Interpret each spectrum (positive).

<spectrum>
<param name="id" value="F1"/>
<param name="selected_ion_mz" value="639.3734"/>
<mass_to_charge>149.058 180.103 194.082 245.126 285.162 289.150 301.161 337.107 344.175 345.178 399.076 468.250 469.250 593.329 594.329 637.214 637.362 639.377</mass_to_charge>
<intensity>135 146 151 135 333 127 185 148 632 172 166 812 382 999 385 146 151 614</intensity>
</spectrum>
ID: Best ion formula, uncertain: C35H51N4O7+. A better scan would help confirm this. tR 228 s.

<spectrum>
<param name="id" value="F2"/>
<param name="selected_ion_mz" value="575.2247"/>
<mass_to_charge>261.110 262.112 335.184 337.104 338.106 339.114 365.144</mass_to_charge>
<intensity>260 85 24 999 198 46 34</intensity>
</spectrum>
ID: Best ion formula, uncertain: C31H36NaO9+. Estimated probability 0.60. tR 229 s.
Peak assignments: 261.110: C13H18NaO4+; 337.104: C18H18NaO5+

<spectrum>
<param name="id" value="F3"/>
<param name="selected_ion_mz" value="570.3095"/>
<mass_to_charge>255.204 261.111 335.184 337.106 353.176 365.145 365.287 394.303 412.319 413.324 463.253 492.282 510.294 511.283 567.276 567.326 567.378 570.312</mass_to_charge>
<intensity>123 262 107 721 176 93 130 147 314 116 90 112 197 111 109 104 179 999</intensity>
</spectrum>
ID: Composition C29H48NO8S+; not identified further. A better scan would help confirm this. tR 230 s.

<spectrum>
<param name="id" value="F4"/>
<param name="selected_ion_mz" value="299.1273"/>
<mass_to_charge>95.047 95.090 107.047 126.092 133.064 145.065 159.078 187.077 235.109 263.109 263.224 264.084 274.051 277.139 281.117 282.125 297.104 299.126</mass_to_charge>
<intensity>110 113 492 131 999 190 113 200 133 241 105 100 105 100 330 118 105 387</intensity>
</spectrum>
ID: [M+H]+ of C18H18O4; a weak lead is Enterolactone, O=C1OCC(Cc2cccc(O)c2)C1Cc1cccc(O)c1 or something close to it. tR 230 s.

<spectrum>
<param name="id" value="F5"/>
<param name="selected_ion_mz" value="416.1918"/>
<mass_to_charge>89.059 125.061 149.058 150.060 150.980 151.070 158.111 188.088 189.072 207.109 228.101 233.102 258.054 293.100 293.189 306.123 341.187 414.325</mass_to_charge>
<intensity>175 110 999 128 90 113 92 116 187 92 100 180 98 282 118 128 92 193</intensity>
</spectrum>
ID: Best ion formula, uncertain: C20H26N5O5+. A better scan would help confirm this. Estimated probability 0.84. tR 230 s.
Peak assignments: 149.058: C7H7N3O+•; 207.109: C6H15N4O4+; 228.101: C14H14NO2+; 233.102: C11H13N4O2+; 293.100: C13H15N3O5+•; 293.189: C19H23N3+•; 306.123: C18H16N3O2+

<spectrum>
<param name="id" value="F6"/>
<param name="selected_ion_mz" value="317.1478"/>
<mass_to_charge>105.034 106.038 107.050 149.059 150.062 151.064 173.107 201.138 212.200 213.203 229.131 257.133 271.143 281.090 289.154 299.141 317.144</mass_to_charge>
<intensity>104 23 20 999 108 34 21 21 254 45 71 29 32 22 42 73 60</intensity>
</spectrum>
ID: C17H21N2O4+; most likely C17H20N2O4 as [M+H]+. No structure assigned. Estimated probability 0.78. tR 232 s.
Peak assignments: 105.034: C7H5O+; 149.059: C9H9O2+; 289.154: C16H21N2O3+ (CO lost)

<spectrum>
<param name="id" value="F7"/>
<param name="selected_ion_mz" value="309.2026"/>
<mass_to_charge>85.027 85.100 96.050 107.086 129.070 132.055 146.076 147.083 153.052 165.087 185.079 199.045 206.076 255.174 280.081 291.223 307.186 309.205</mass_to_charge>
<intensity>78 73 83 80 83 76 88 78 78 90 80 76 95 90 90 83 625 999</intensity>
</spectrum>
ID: By mass alone: 85.100 C6H13+. Candidate ion formulas, none certain: C13H29N2O6+ 0.15. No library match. tR 232 s.

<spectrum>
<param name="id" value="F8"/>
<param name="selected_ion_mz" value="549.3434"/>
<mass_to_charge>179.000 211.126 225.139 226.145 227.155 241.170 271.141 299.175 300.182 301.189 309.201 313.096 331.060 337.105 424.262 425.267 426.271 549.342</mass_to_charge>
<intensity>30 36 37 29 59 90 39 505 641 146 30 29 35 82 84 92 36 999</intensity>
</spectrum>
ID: C32H45N4O4+; most likely C32H44N4O4 as [M+H]+. No structure assigned. Class: Tetrapyrroles and derivatives. A better scan would help confirm this. Estimated probability 0.89. tR 235 s.
Peak assignments: 225.139: C15H17N2+; 241.170: C16H21N2+; 299.175: C18H23N2O2+; 300.182: C18H24N2O2+•; 337.105: C18H15N3O4+•; 424.262: C30H34NO+; 425.267: C27H37O4+; 549.342: precursor

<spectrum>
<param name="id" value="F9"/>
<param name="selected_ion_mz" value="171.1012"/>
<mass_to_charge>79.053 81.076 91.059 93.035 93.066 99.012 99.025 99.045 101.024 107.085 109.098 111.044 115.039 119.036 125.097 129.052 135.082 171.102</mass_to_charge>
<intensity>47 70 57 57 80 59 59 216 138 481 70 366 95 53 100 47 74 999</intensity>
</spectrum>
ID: C9H15O3+; most likely C9H14O3 as [M+H]+. No structure assigned. Estimated probability 0.82. tR 235 s.
Peak assignments: 79.053: C6H7+ (C3H8O3 lost); 99.045: C5H7O2+ (C4H8O lost); 101.024: C4H5O3+ (C5H10 lost); 107.085: C8H11+ (CH2O2 + H2O lost); 111.044: C6H7O2+ (C3H8O lost); 115.039: C5H7O3+ (C4H8 lost); 171.102: precursor

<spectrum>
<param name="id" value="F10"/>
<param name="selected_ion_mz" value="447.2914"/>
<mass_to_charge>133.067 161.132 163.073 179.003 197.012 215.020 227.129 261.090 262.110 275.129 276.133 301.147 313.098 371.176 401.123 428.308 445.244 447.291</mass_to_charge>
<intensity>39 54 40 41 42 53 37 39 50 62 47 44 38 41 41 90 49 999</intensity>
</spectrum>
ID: Best ion formula, uncertain: C21H44NaO8+. Another ion of the same compound would help confirm this. tR 237 s.

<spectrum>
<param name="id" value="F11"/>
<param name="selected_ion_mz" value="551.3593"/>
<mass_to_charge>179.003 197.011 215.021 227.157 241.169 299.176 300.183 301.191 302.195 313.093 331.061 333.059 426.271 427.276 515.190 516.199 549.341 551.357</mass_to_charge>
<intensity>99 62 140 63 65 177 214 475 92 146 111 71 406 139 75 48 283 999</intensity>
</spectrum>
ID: No confident formula. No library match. tR 238 s.

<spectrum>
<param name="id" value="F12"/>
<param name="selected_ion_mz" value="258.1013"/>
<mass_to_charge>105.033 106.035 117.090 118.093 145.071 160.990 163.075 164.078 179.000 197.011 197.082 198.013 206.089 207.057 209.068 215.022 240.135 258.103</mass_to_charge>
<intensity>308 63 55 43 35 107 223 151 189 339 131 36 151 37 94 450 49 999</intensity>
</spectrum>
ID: Reads as calcium adduct ion (CaC10H20NO4+). Estimated probability 0.52. tR 238 s.

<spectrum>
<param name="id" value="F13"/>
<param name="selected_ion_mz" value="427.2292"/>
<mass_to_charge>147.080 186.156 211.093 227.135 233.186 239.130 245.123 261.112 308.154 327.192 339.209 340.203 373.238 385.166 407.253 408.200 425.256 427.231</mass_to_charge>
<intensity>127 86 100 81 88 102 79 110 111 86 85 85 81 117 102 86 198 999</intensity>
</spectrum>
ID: Best ion formula, uncertain: C20H36NaO8+. Another ion of the same compound would help confirm this. tR 240 s.

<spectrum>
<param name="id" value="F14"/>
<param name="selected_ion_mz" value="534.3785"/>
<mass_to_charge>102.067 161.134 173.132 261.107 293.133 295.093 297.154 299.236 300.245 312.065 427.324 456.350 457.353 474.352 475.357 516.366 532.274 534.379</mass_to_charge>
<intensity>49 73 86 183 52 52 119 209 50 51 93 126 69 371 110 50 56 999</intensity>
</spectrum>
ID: Best ion formula, uncertain: C31H52NO6+. tR 240 s.

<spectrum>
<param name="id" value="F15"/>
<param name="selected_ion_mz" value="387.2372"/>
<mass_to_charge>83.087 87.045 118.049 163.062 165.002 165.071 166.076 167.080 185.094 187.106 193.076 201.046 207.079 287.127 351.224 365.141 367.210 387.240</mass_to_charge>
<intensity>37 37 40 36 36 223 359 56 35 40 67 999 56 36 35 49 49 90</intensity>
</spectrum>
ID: Best ion formula, uncertain: C20H35O7+. A better scan would help confirm this. Much of the strong signal is not assigned to this ion. tR 240 s.

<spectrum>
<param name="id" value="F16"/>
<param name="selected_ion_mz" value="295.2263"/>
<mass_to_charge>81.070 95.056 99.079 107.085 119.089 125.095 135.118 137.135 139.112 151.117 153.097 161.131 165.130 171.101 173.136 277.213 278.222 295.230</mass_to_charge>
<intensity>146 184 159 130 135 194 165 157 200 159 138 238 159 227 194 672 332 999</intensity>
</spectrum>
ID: By mass alone: 171.101 C9H15O3+, 139.112 C9H15O+, 107.085 C8H11+, 81.070 C6H9+. No confident formula. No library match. tR 241 s.

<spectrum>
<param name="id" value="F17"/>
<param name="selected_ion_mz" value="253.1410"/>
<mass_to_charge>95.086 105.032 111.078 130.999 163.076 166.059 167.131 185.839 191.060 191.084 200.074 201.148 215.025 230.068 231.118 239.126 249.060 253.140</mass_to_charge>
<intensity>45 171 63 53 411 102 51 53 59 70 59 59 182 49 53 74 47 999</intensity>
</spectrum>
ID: Best ion formula, uncertain: C12H22NaO4+. A better scan would help confirm this. tR 241 s.

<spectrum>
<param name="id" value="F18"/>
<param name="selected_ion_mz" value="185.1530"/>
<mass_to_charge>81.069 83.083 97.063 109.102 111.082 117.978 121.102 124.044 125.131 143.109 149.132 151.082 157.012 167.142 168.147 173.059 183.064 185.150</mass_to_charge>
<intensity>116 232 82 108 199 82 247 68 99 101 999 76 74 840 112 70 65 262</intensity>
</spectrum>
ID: [M+H]+ of C11H20O2; a weak lead is gamma-Undecalactone, CCCCCCCC1CCC(=O)O1 or something close to it. tR 241 s.

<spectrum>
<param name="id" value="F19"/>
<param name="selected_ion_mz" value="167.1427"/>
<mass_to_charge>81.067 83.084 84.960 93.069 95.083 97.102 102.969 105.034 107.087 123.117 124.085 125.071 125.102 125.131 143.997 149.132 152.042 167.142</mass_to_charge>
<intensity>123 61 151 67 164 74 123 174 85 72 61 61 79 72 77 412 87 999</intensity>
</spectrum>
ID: Composition C11H19O+; not identified further. tR 241 s.

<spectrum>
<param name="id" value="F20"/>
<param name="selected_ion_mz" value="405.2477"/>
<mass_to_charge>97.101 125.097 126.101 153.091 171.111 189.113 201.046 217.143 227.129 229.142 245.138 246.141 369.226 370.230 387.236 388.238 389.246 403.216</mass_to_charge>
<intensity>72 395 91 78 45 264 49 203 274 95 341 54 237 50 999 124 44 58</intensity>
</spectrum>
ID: Best ion formula, uncertain: C20H37O8+. A better scan would help confirm this. Estimated probability 0.77. tR 243 s.
Peak assignments: 97.101: C7H13+; 153.091: C9H13O2+; 217.143: C11H21O4+; 229.142: C12H21O4+; 245.138: C12H21O5+; 369.226: C20H33O6+ (2 H2O lost); 387.236: C20H35O7+ (H2O lost)

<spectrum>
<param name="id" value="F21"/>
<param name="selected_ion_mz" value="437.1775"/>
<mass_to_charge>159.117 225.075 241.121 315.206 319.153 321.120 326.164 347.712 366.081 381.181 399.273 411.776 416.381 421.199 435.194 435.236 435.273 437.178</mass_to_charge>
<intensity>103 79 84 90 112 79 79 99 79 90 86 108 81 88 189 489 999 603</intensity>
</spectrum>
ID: Best ion formula, uncertain: C20H30NaO9+. A better scan would help confirm this. Much of the strong signal is not assigned to this ion. tR 244 s.

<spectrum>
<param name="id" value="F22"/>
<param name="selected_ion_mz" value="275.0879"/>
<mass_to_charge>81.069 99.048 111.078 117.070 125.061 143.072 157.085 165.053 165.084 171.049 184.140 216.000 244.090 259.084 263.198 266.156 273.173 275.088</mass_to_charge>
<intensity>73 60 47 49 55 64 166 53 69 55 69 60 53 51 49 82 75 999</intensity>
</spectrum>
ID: Best ion formula, uncertain: C13H16NaO5+. Another ion of the same compound would help confirm this. tR 245 s.

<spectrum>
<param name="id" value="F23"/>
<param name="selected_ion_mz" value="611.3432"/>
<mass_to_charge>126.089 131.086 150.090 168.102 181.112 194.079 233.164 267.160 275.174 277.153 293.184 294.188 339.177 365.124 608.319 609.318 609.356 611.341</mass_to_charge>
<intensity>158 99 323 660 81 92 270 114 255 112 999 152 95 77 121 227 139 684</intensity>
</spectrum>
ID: C33H47N4O7+; most likely C33H46N4O7 as [M+H]+. No structure assigned. Class: Tetrapyrroles and derivatives. A better scan would help confirm this. Estimated probability 0.79. tR 246 s.
Peak assignments: 131.086: C10H11+; 150.090: C7H10N4+•; 168.102: C9H14NO2+; 233.164: C14H21N2O+; 275.174: C16H23N2O2+; 277.153: C15H21N2O3+; 293.184: C16H25N2O3+; 365.124: C19H17N4O4+; 611.341: precursor

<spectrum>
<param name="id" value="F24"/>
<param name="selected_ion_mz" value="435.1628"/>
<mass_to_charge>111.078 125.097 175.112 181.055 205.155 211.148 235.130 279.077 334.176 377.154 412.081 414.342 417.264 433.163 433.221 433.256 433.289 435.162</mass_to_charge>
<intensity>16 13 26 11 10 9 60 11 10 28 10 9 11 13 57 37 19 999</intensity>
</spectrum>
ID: Best ion formula, uncertain: C20H28NaO9+. A better scan would help confirm this. tR 247 s.

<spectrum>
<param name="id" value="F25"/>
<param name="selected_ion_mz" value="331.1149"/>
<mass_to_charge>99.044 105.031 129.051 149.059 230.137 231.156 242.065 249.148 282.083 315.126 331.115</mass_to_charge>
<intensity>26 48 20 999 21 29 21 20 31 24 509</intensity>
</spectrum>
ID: Best ion formula, uncertain: C16H20NaO6+. Estimated probability 0.83. tR 247 s.
Peak assignments: 105.031: C5H6NaO+; 149.059: C9H9O2+; 331.115: precursor

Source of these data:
Sample origin: Homo sapiens
Mass spectrometer: maXis
Material: feces
Study: Danone fermentation study
Accession: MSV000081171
